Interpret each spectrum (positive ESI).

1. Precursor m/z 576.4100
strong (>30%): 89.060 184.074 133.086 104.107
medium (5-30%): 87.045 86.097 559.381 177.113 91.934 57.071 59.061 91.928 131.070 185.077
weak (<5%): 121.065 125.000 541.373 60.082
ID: Low-mass fragments fit 104.107 C5H14NO+, 89.060 C4H9O2+, 87.045 C4H7O2+, 86.097 C5H12N+, 59.061 C2H7N2+, 57.071 C4H9+. Commonly read as 104.107 (choline), 89.060 (polyethylene glycol unit), though other structures fit. RT = 2.5 min

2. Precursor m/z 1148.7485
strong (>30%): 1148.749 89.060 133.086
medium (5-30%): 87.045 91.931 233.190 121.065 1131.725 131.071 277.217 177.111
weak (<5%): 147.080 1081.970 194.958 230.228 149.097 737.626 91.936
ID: Precursor loses NH3 to 1131.725. Low-mass fragments fit 89.060 C4H9O2+, 87.045 C4H7O2+. Commonly read as 89.060 (polyethylene glycol unit), though other structures fit. RT = 2.5 min

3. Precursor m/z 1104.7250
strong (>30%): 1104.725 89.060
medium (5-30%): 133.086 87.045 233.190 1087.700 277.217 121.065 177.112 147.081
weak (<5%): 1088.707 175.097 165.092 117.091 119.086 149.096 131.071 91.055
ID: Tentatively CC(C)(C)CC(C)(C)c1ccc(OCCOCCOCCOCCOCCOCCOCCOCCOCCOCCOCCOCCOCCOCCOCCOCCOCCOCCOCCOCCO)cc1 (C54H102O21, [M+NH4]+). RT = 2.5 min.
Structure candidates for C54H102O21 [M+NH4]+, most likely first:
CC(C)(C)CC(C)(C)c1ccc(OCCOCCOCCOCCOCCOCCOCCOCCOCCOCCOCCOCCOCCOCCOCCOCCOCCOCCOCCOCCO)cc1, p=0.51
CCCCCCCCc1ccc(OCCOCCOCCOCCOCCOCCOCCOCCOCCOCCOCCOCCOCCOCCOCCOCCOCCOCCOCCOCCO)cc1, p=0.06
something else, p=0.43
Peaks:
87.045: C4H7O2+
89.060: C4H9O2+
91.055: C7H7+
117.091: C6H13O2+
119.086: C9H11+
121.065: C8H9O+
131.071: C6H11O3+
133.086: C6H13O3+
147.081: C10H11O+
149.096: C10H13O+
165.092: C10H13O2+
175.097: C8H15O4+
177.112: C8H17O4+
233.190: C16H25O+
277.217: C18H29O2+
1087.700: C54H103O21+ loss of NH3
1088.707: C53H102NO21+ loss of CH4
1104.725: C54H106NO21+ precursor

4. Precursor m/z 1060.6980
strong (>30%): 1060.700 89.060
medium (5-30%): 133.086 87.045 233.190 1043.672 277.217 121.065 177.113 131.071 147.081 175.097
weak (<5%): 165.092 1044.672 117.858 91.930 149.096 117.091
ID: Tentatively CC(C)(C)CC(C)(C)c1ccc(OCCOCCOCCOCCOCCOCCOCCOCCOCCOCCOCCOCCOCCOCCOCCOCCOCCOCCOCCO)cc1 (C52H98O20, [M+NH4]+). RT = 2.6 min.
Structure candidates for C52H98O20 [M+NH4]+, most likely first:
CC(C)(C)CC(C)(C)c1ccc(OCCOCCOCCOCCOCCOCCOCCOCCOCCOCCOCCOCCOCCOCCOCCOCCOCCOCCOCCO)cc1, p=0.51
CCCCCCCCc1ccc(OCCOCCOCCOCCOCCOCCOCCOCCOCCOCCOCCOCCOCCOCCOCCOCCOCCOCCOCCO)cc1, p=0.11
something else, p=0.38
Peaks:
87.045: C4H7O2+
89.060: C4H9O2+
117.091: C6H13O2+
121.065: C8H9O+
131.071: C6H11O3+
133.086: C6H13O3+
147.081: C10H11O+
149.096: C10H13O+
165.092: C10H13O2+
175.097: C8H15O4+
177.113: C8H17O4+
233.190: C16H25O+
277.217: C18H29O2+
1043.672: C52H99O20+ loss of NH3
1060.700: C52H102NO20+ precursor

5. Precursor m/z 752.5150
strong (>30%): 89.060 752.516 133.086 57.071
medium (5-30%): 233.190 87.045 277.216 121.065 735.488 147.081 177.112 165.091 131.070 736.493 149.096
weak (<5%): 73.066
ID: Tentatively CC(C)(C)CC(C)(C)c1ccc(OCCOCCOCCOCCOCCOCCOCCOCCOCCOCCOCCOCCO)cc1 (C38H70O13, [M+NH4]+). Likely class: Benzene and substituted derivatives. RT = 2.6 min.
Structure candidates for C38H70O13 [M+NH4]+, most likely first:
CC(C)(C)CC(C)(C)c1ccc(OCCOCCOCCOCCOCCOCCOCCOCCOCCOCCOCCOCCO)cc1, p=0.57
CCCCCCCCc1ccc(OCCOCCOCCOCCOCCOCCOCCOCCOCCOCCOCCOCCO)cc1, p=0.08
something else, p=0.35
Peaks:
57.071: C4H9+
73.066: C4H9O+
87.045: C4H7O2+
89.060: C4H9O2+
121.065: C8H9O+
131.070: C6H11O3+
133.086: C6H13O3+
147.081: C10H11O+
149.096: C10H13O+
165.091: C10H13O2+
177.112: C8H17O4+
233.190: C16H25O+
277.216: C18H29O2+
735.488: C38H71O13+ loss of NH3
752.516: C38H74NO13+ precursor

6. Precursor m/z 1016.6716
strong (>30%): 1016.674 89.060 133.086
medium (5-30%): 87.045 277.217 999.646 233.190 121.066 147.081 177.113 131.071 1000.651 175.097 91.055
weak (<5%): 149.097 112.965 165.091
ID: Likely formula C50H94O19 ([M+NH4]+, ion C50H98NO19+). RT = 2.6 min.
Structure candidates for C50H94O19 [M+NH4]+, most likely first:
CC(C)(C)CC(C)(C)c1ccc(OCCOCCOCCOCCOCCOCCOCCOCCOCCOCCOCCOCCOCCOCCOCCOCCOCCOCCO)cc1, p=0.48
CCCCCCCCc1ccc(OCCOCCOCCOCCOCCOCCOCCOCCOCCOCCOCCOCCOCCOCCOCCOCCOCCOCCO)cc1, p=0.21
something else, p=0.31
Peaks:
87.045: C4H7O2+
89.060: C4H9O2+
91.055: C7H7+
121.066: C8H9O+
131.071: C6H11O3+
133.086: C6H13O3+
147.081: C10H11O+
149.097: C10H13O+
165.091: C10H13O2+
175.097: C8H15O4+
177.113: C8H17O4+
233.190: C16H25O+
277.217: C18H29O2+
999.646: C50H95O19+ loss of NH3
1016.674: C50H98NO19+ precursor

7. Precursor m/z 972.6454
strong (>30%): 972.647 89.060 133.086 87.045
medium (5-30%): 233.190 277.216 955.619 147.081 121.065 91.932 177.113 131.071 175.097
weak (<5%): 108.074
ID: Best ion formula, uncertain: C48H94NO18+. RT = 2.6 min.
Structure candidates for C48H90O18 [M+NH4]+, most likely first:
CC(C)(C)CC(C)(C)c1ccc(OCCOCCOCCOCCOCCOCCOCCOCCOCCOCCOCCOCCOCCOCCOCCOCCOCCO)cc1, p=0.41
CCCCCCCCc1ccc(OCCOCCOCCOCCOCCOCCOCCOCCOCCOCCOCCOCCOCCOCCOCCOCCOCCO)cc1, p=0.09
something else, p=0.50
Peaks:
87.045: C4H7O2+
89.060: C4H9O2+
121.065: C8H9O+
131.071: C6H11O3+
133.086: C6H13O3+
147.081: C10H11O+
175.097: C8H15O4+
177.113: C8H17O4+
233.190: C16H25O+
277.216: C18H29O2+
955.619: C48H91O18+ loss of NH3
972.647: C48H94NO18+ precursor

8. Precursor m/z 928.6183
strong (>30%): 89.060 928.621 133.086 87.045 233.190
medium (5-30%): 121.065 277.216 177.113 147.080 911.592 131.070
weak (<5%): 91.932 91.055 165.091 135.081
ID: [M+NH4]+ of C46H86O17; a weak lead is CC(C)(C)CC(C)(C)c1ccc(OCCOCCOCCOCCOCCOCCOCCOCCOCCOCCOCCOCCOCCOCCOCCOCCO)cc1 or something close to it. RT = 2.6 min.
Structure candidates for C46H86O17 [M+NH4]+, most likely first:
CC(C)(C)CC(C)(C)c1ccc(OCCOCCOCCOCCOCCOCCOCCOCCOCCOCCOCCOCCOCCOCCOCCOCCO)cc1, p=0.32
CCCCCCCCc1ccc(OCCOCCOCCOCCOCCOCCOCCOCCOCCOCCOCCOCCOCCOCCOCCOCCO)cc1, p=0.14
something else, p=0.54
Peaks:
87.045: C4H7O2+
89.060: C4H9O2+
91.055: C7H7+
121.065: C8H9O+
131.070: C6H11O3+
133.086: C6H13O3+
135.081: C9H11O+
147.080: C10H11O+
165.091: C10H13O2+
177.113: C8H17O4+
233.190: C16H25O+
277.216: C18H29O2+
911.592: C46H87O17+ loss of NH3
928.621: C46H90NO17+ precursor

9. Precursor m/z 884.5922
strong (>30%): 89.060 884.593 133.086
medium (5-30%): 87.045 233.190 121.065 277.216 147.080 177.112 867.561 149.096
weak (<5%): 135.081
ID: Tentatively CC(C)(C)CC(C)(C)c1ccc(OCCOCCOCCOCCOCCOCCOCCOCCOCCOCCOCCOCCOCCOCCOCCO)cc1 (C44H82O16, [M+NH4]+). RT = 2.6 min.
Structure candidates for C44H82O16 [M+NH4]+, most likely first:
CC(C)(C)CC(C)(C)c1ccc(OCCOCCOCCOCCOCCOCCOCCOCCOCCOCCOCCOCCOCCOCCOCCO)cc1, p=0.55
something else, p=0.45
Peaks:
87.045: C4H7O2+
89.060: C4H9O2+
121.065: C8H9O+
133.086: C6H13O3+
135.081: C9H11O+
147.080: C10H11O+
149.096: C10H13O+
177.112: C8H17O4+
233.190: C16H25O+
277.216: C18H29O2+
884.593: C44H86NO16+ precursor

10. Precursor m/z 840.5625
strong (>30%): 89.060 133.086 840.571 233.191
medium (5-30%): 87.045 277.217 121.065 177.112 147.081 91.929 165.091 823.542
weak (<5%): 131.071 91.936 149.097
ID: Likely formula C42H78O15 ([M+NH4]+, ion C42H82NO15+). RT = 2.7 min.
Structure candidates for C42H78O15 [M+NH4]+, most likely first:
Triton X-100.14, CC(C)(C)CC(C)(C)c1ccc(OCCOCCOCCOCCOCCOCCOCCOCCOCCOCCOCCOCCOCCOCCO)cc1, p=0.30
CCCCCCCCc1ccc(OCCOCCOCCOCCOCCOCCOCCOCCOCCOCCOCCOCCOCCOCCO)cc1, p=0.15
something else, p=0.55
Peaks:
87.045: C4H7O2+
89.060: C4H9O2+
121.065: C8H9O+
131.071: C6H11O3+
133.086: C6H13O3+
147.081: C10H11O+
149.097: C10H13O+
165.091: C10H13O2+
177.112: C8H17O4+
233.191: C16H25O+
277.217: C18H29O2+
823.542: C42H79O15+ loss of NH3
840.571: C42H82NO15+ precursor

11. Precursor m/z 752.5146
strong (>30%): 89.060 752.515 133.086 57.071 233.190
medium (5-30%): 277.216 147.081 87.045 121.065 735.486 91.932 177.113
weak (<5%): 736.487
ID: Tentatively CC(C)(C)CC(C)(C)c1ccc(OCCOCCOCCOCCOCCOCCOCCOCCOCCOCCOCCOCCO)cc1 (C38H70O13, [M+NH4]+). RT = 2.7 min.
Structure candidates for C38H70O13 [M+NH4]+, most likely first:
CC(C)(C)CC(C)(C)c1ccc(OCCOCCOCCOCCOCCOCCOCCOCCOCCOCCOCCOCCO)cc1, p=0.57
CCCCCCCCc1ccc(OCCOCCOCCOCCOCCOCCOCCOCCOCCOCCOCCOCCO)cc1, p=0.08
something else, p=0.35
Peaks:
57.071: C4H9+
87.045: C4H7O2+
89.060: C4H9O2+
121.065: C8H9O+
133.086: C6H13O3+
147.081: C10H11O+
177.113: C8H17O4+
233.190: C16H25O+
277.216: C18H29O2+
735.486: C38H71O13+ loss of NH3
752.515: C38H74NO13+ precursor

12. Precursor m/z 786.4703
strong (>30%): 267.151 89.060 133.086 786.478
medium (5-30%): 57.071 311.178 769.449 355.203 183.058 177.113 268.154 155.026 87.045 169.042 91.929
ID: Precursor loses NH3 to 769.449. Low-mass fragments fit 89.060 C4H9O2+, 87.045 C4H7O2+, 57.071 C4H9+. Commonly read as 89.060 (polyethylene glycol unit), though other structures fit. RT = 2.7 min

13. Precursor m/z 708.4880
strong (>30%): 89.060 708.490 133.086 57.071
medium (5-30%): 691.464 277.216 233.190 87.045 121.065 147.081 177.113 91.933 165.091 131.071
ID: Likely Octoxynol-11, CC(C)(C)CC(C)(C)c1ccc(OCCOCCOCCOCCOCCOCCOCCOCCOCCOCCOCCO)cc1 (C36H66O12, [M+NH4]+). Likely class: Benzene and substituted derivatives. RT = 2.8 min.
Structure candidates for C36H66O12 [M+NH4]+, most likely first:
Octoxynol-11, CC(C)(C)CC(C)(C)c1ccc(OCCOCCOCCOCCOCCOCCOCCOCCOCCOCCOCCO)cc1, p=0.74
CCCCCCCCc1ccc(OCCOCCOCCOCCOCCOCCOCCOCCOCCOCCOCCO)cc1, p=0.03
something else, p=0.23
Peaks:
57.071: C4H9+
87.045: C4H7O2+
89.060: C4H9O2+
121.065: C8H9O+
131.071: C6H11O3+
133.086: C6H13O3+
147.081: C10H11O+
165.091: C10H13O2+
177.113: C8H17O4+
233.190: C16H25O+
277.216: C18H29O2+
691.464: C36H67O12+ loss of NH3
708.490: C36H70NO12+ precursor

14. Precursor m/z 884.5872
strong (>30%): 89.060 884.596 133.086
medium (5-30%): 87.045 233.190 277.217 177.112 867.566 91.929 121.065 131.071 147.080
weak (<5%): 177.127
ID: Tentatively CC(C)(C)CC(C)(C)c1ccc(OCCOCCOCCOCCOCCOCCOCCOCCOCCOCCOCCOCCOCCOCCOCCO)cc1 (C44H82O16, [M+NH4]+). RT = 2.8 min.
Structure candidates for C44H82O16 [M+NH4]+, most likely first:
CC(C)(C)CC(C)(C)c1ccc(OCCOCCOCCOCCOCCOCCOCCOCCOCCOCCOCCOCCOCCOCCOCCO)cc1, p=0.55
something else, p=0.45
Peaks:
87.045: C4H7O2+
89.060: C4H9O2+
121.065: C8H9O+
131.071: C6H11O3+
133.086: C6H13O3+
147.080: C10H11O+
177.112: C8H17O4+
177.127: C12H17O+
233.190: C16H25O+
277.217: C18H29O2+
867.566: C44H83O16+ loss of NH3
884.596: C44H86NO16+ precursor

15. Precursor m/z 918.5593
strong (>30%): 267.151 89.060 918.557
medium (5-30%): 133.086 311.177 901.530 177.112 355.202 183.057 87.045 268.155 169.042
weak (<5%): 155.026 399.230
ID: Low-mass fragments fit 89.060 C4H9O2+, 87.045 C4H7O2+. Commonly read as 89.060 (polyethylene glycol unit), though other structures fit. RT = 2.8 min

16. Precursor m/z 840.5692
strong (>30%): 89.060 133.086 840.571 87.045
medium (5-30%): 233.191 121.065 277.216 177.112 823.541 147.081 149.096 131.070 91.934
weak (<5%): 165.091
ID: Likely formula C42H78O15 ([M+NH4]+, ion C42H82NO15+). RT = 2.8 min.
Structure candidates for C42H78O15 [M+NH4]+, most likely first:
Triton X-100.14, CC(C)(C)CC(C)(C)c1ccc(OCCOCCOCCOCCOCCOCCOCCOCCOCCOCCOCCOCCOCCOCCO)cc1, p=0.30
CCCCCCCCc1ccc(OCCOCCOCCOCCOCCOCCOCCOCCOCCOCCOCCOCCOCCOCCO)cc1, p=0.15
something else, p=0.55
Peaks:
87.045: C4H7O2+
89.060: C4H9O2+
121.065: C8H9O+
131.070: C6H11O3+
133.086: C6H13O3+
147.081: C10H11O+
149.096: C10H13O+
165.091: C10H13O2+
177.112: C8H17O4+
233.191: C16H25O+
277.216: C18H29O2+
823.541: C42H79O15+ loss of NH3
840.571: C42H82NO15+ precursor

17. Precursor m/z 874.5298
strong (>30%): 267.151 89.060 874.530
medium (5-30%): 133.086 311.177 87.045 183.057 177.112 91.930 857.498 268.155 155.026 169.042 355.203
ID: Low-mass fragments fit 89.060 C4H9O2+, 87.045 C4H7O2+. Commonly read as 89.060 (polyethylene glycol unit), though other structures fit. RT = 2.8 min

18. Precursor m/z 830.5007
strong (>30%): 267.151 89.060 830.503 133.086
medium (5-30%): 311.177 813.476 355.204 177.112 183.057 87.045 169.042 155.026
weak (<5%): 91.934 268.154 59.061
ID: Precursor loses NH3 to 813.476. Low-mass fragments fit 89.060 C4H9O2+, 87.045 C4H7O2+. Commonly read as 89.060 (polyethylene glycol unit), though other structures fit. RT = 2.9 min

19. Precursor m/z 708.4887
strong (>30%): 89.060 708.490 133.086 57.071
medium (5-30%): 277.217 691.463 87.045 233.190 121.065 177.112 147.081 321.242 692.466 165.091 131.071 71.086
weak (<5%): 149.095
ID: Likely Octoxynol-11, CC(C)(C)CC(C)(C)c1ccc(OCCOCCOCCOCCOCCOCCOCCOCCOCCOCCOCCO)cc1 (C36H66O12, [M+NH4]+). Likely class: Benzene and substituted derivatives. RT = 2.9 min.
Structure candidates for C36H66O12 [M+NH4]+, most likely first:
Octoxynol-11, CC(C)(C)CC(C)(C)c1ccc(OCCOCCOCCOCCOCCOCCOCCOCCOCCOCCOCCO)cc1, p=0.74
CCCCCCCCc1ccc(OCCOCCOCCOCCOCCOCCOCCOCCOCCOCCOCCO)cc1, p=0.03
something else, p=0.23
Peaks:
57.071: C4H9+
71.086: C5H11+
87.045: C4H7O2+
89.060: C4H9O2+
121.065: C8H9O+
131.071: C6H11O3+
133.086: C6H13O3+
147.081: C10H11O+
149.095: C10H13O+
165.091: C10H13O2+
177.112: C8H17O4+
233.190: C16H25O+
277.217: C18H29O2+
321.242: C20H33O3+
691.463: C36H67O12+ loss of NH3
708.490: C36H70NO12+ precursor

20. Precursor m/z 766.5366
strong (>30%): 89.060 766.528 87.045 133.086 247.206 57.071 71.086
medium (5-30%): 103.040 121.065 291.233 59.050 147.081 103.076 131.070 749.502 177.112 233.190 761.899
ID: Best ion formula, uncertain: C39H76NO13+. A better scan would help confirm this. RT = 2.9 min.
Structure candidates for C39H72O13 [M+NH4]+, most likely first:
CCCCCCCCCc1ccc(OCCOCCOCCOCCOCCOCCOCCOCCOCCOCCOCCOCCO)cc1, p=0.34
something else, p=0.66
Peaks:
57.071: C4H9+
59.050: C3H7O+
71.086: C5H11+
87.045: C4H7O2+
89.060: C4H9O2+
103.040: C4H7O3+
103.076: C5H11O2+
121.065: C8H9O+
131.070: C6H11O3+
133.086: C6H13O3+
147.081: C10H11O+
177.112: C8H17O4+
233.190: C16H25O+
247.206: C17H27O+
291.233: C19H31O2+
749.502: C39H73O13+ loss of NH3
766.528: C39H76NO13+ precursor

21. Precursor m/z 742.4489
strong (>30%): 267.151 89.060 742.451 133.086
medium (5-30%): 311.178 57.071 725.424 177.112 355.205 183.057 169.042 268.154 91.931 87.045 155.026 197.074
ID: Tentative formulas, best first: C37H64N3O12+ (96% of fragment height). Precursor loses NH3 to 725.424. Low-mass fragments fit 89.060 C4H9O2+, 87.045 C4H7O2+, 57.071 C4H9+. Commonly read as 89.060 (polyethylene glycol unit), though other structures fit. RT = 2.9 min

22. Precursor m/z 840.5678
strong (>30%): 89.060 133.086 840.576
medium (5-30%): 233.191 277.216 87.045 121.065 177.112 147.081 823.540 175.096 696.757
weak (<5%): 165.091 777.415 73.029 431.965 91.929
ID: Likely formula C42H78O15 ([M+NH4]+, ion C42H82NO15+). RT = 2.9 min.
Structure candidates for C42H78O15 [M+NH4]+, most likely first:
Triton X-100.14, CC(C)(C)CC(C)(C)c1ccc(OCCOCCOCCOCCOCCOCCOCCOCCOCCOCCOCCOCCOCCOCCO)cc1, p=0.30
CCCCCCCCc1ccc(OCCOCCOCCOCCOCCOCCOCCOCCOCCOCCOCCOCCOCCOCCO)cc1, p=0.15
something else, p=0.55
Peaks:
73.029: C3H5O2+
87.045: C4H7O2+
89.060: C4H9O2+
121.065: C8H9O+
133.086: C6H13O3+
147.081: C10H11O+
165.091: C10H13O2+
175.096: C8H15O4+
177.112: C8H17O4+
233.191: C16H25O+
277.216: C18H29O2+
823.540: C42H79O15+ loss of NH3
840.576: C42H82NO15+ precursor

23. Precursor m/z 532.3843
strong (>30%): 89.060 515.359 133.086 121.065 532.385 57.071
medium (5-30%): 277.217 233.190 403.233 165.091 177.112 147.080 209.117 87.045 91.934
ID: Tentatively CC(C)(C)CC(C)(C)c1ccc(OCCOCCOCCOCCOCCOCCOCCO)cc1 (C28H50O8, [M+NH4]+). Likely class: Benzene and substituted derivatives. RT = 3.0 min.
Structure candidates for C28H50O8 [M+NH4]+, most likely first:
CC(C)(C)CC(C)(C)c1ccc(OCCOCCOCCOCCOCCOCCOCCO)cc1, p=0.69
CCCCCCCCc1ccc(OCCOCCOCCOCCOCCOCCOCCO)cc1, p=0.06
something else, p=0.25
Peaks:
57.071: C4H9+
87.045: C4H7O2+
121.065: C8H9O+
147.080: C10H11O+
165.091: C10H13O2+
209.117: C12H17O3+
233.190: C16H25O+
277.217: C18H29O2+
403.233: C20H35O8+ loss of C8H19N
515.359: C28H51O8+ loss of NH3
532.385: C28H54NO8+ precursor

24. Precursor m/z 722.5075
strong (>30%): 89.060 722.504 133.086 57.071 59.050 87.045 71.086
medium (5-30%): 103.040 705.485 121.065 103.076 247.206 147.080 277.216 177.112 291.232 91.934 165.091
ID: [M+NH4]+ of C37H68O12; a weak lead is CCCCCCCCCc1ccc(OCCOCCOCCOCCOCCOCCOCCOCCOCCOCCOCCO)cc1 or something close to it. Likely class: Phenol ethers. RT = 3.0 min.
Structure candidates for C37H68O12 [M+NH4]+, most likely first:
CCCCCCCCCc1ccc(OCCOCCOCCOCCOCCOCCOCCOCCOCCOCCOCCO)cc1, p=0.37
CCCCCCC(C)(C)c1ccc(OCCOCCOCCOCCOCCOCCOCCOCCOCCOCCOCCO)cc1, p=0.11
CCC(C)CCC(CC)c1ccc(OCCOCCOCCOCCOCCOCCOCCOCCOCCOCCOCCO)cc1, p=0.06
something else, p=0.46
Peaks:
57.071: C4H9+
59.050: C3H7O+
71.086: C5H11+
87.045: C4H7O2+
89.060: C4H9O2+
103.040: C4H7O3+
103.076: C5H11O2+
121.065: C8H9O+
133.086: C6H13O3+
147.080: C10H11O+
165.091: C10H13O2+
177.112: C8H17O4+
247.206: C17H27O+
277.216: C18H29O2+
291.232: C19H31O2+
705.485: C37H69O12+ loss of NH3
722.504: C37H72NO12+ precursor

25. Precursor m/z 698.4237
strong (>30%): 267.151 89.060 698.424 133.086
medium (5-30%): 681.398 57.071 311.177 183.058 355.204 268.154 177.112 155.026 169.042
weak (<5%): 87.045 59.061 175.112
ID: Tentative formulas, best first: C33H65NO12P+ (95% of fragment height); C35H60N3O11+ (96% of fragment height). Precursor loses NH3 to 681.398. Low-mass fragments fit 89.060 C4H9O2+, 57.071 C4H9+. Commonly read as 89.060 (polyethylene glycol unit), though other structures fit. RT = 3.0 min

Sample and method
Source: Homo sapiens
Mass spectrometer: Q-Exactive
Preparation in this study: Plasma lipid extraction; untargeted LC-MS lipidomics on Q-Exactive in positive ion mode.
Clinical group: early-stage lung cancer
Method: positive mode LC-MS, Q-Exactive
Material: plasma
Study: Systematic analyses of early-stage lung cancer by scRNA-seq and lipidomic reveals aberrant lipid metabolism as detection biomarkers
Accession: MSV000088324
